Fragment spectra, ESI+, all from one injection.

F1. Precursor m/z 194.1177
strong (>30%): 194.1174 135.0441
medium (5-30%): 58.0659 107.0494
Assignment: [M]+ of C11H16NO2; a weak lead is (4-carboxyphenyl)methyl-trimethylazanium, C[N+](C)(C)Cc1ccc(C(=O)O)cc1 or something close to it. Confidence 0.52. Elutes at 726 s.
Peak assignments: 58.0659 = C3H8N+ (C8H8O2 lost); 107.0494 = C7H7O+ (C4H9NO lost); 135.0441 = C8H7O2+ (C3H9N lost); 194.1174 = precursor
Possible structures for C11H16NO2 [M]+ (probability): (4-carboxyphenyl)methyl-trimethylazanium, C[N+](C)(C)Cc1ccc(C(=O)O)cc1: 35%; (3-carboxyphenyl)methyl-trimethylazanium, C[N+](C)(C)Cc1cccc(C(=O)O)c1: 6%; something else: 59%

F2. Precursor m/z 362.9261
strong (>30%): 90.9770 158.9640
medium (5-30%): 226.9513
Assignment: Reads as inorganic or metal-containing ion. Confidence 0.80. Elutes at 726 s.

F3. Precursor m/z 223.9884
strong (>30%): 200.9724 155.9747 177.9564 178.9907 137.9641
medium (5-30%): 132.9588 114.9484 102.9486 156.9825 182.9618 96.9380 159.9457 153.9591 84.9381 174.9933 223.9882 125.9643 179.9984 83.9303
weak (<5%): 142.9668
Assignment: Reads as inorganic or metal-containing ion. Confidence 0.80. Elutes at 727 s.

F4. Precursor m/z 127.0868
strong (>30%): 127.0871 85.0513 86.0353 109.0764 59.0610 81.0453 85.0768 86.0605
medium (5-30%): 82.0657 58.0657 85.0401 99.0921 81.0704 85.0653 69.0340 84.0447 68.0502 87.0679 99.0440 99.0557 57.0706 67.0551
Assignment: Composition C6H11N2O+; not identified further. Confidence 0.94. Elutes at 728 s.
Peak assignments: 57.0706 = C4H9+ (C2H2N2O lost); 58.0657 = C3H8N+ (C3H3NO lost); 59.0610 = C2H7N2+ (C4H4O lost); 67.0551 = C5H7+ (CH4N2O lost); 68.0502 = C4H6N+ (C2H5NO lost); 69.0340 = C4H5O+ (C2H6N2 lost); 81.0453 = C4H5N2+ (C2H6O lost); 82.0657 = C5H8N+ (CH3NO lost); 84.0447 = C4H6NO+ (C2H5N lost); 85.0401 = C3H5N2O+ (C3H6 lost); 85.0653 = C5H9O+ (CH2N2 lost); 85.0768 = C4H9N2+ (C2H2O lost); 86.0605 = C4H8NO+ (C2H3N lost); 99.0557 = C4H7N2O+ (C2H4 lost); 99.0921 = C5H11N2+ (CO lost); 109.0764 = C6H9N2+ (H2O lost); 127.0871 = precursor

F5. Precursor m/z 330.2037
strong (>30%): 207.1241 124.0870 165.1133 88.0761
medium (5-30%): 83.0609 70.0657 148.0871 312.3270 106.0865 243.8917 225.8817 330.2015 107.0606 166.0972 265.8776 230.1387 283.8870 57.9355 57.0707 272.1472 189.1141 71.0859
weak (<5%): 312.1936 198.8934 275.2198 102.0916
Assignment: Best ion formula, uncertain: C16H24N7O+. Another ion of the same compound would help confirm this. Confidence 0.51. Elutes at 728 s.
Peak assignments: 57.0707 = C4H9+; 70.0657 = C4H8N+; 71.0859 = C5H11+; 83.0609 = C4H7N2+; 88.0761 = C4H10NO+; 102.0916 = C5H12NO+; 107.0606 = C6H7N2+; 124.0870 = C6H10N3+; 148.0871 = C8H10N3+ (C8H14N4O lost); 165.1133 = C8H13N4+ (C8H11N3O lost); 166.0972 = C8H12N3O+ (C8H12N4 lost); 189.1141 = C10H13N4+ (C6H11N3O lost); 207.1241 = C10H15N4O+ (C6H9N3 lost); 312.1936 = C16H22N7+ (H2O lost); 330.2015 = precursor

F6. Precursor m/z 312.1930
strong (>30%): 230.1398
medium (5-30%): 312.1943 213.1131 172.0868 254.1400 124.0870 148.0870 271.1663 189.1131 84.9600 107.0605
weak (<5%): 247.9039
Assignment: Fragments with one fitting formula: 148.0870 C8H10N3+, 124.0870 C6H10N3+, 107.0605 C6H7N2+. Elutes at 728 s.

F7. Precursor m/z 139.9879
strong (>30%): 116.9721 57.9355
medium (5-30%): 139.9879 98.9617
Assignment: Reads as inorganic or metal-containing ion. Confidence 0.80. Elutes at 728 s.

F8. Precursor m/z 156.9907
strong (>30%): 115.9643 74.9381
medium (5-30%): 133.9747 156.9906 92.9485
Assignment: Reads as inorganic or metal-containing ion. Confidence 0.80. Elutes at 729 s.

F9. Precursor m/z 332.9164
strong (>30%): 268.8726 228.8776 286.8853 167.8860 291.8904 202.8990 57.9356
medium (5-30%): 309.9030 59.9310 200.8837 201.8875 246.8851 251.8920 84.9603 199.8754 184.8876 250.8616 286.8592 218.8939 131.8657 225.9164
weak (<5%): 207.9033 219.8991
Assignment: Reads as inorganic or metal-containing ion. Confidence 0.80. Elutes at 730 s.

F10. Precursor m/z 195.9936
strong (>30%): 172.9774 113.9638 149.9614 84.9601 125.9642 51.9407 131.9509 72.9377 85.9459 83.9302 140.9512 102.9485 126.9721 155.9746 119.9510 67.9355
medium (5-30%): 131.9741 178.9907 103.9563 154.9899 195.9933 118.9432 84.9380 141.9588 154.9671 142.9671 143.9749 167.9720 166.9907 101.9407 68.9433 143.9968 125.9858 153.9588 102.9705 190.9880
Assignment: Reads as inorganic or metal-containing ion. Confidence 0.80. Elutes at 731 s.

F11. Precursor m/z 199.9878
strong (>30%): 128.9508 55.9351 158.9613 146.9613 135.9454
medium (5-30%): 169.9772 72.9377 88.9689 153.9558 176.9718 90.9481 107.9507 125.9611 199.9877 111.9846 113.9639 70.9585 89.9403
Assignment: Reads as inorganic or metal-containing ion. Confidence 0.80. Elutes at 732 s.

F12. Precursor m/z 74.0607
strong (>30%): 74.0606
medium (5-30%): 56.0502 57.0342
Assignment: Best ion formula, uncertain: C3H8NO+. Confidence 0.89. Elutes at 732 s.
Peak assignments: 56.0502 = C3H6N+ (H2O lost); 57.0342 = C3H5O+ (NH3 lost); 74.0606 = precursor
Possible structures for C3H7NO [M+H]+ (probability): 2-aminoprop-2-en-1-ol, C=C(N)CO: 15%; N-Methylacetamide, CNC(C)=O: 11%; Propanamide, CCC(N)=O: 9%; 3-aminoprop-2-en-1-ol, NC=CCO: 8%; Aminoacetone, CC(=O)CN: 7%; something else: 50%

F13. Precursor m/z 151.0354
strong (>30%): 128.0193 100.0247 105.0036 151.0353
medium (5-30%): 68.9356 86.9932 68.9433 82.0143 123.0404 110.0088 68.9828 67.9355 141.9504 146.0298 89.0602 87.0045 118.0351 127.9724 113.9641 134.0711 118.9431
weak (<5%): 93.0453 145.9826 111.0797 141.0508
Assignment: Neutral losses: CO to 123.0404. Elutes at 732 s.

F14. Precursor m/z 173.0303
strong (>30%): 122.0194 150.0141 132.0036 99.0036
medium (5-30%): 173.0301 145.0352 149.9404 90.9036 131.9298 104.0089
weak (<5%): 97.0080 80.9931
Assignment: Reads as inorganic or metal-containing ion. A better scan would help confirm this. Confidence 0.78. Elutes at 733 s.

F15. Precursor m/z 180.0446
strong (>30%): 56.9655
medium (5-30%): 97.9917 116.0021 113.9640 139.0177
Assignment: Reads as calcium adduct ion (CaC6H10N3O+). Confidence 0.94. Elutes at 733 s.

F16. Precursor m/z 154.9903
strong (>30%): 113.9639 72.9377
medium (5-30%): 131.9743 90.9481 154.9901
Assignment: Reads as inorganic or metal-containing ion. Confidence 0.80. Elutes at 734 s.

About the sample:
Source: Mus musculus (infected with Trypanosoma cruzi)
Instrument: Q Exactive
Preparation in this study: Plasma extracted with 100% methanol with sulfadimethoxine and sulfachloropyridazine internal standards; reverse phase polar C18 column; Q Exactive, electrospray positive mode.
This injection: health: acute Chagas disease; latitude and longitude as deposited: 35.19 N, 97.44 W; method: polar C18, positive mode, Q Exactive; treatment: benznidazole; material: blood plasma; extract: methanol (100%)
Dataset: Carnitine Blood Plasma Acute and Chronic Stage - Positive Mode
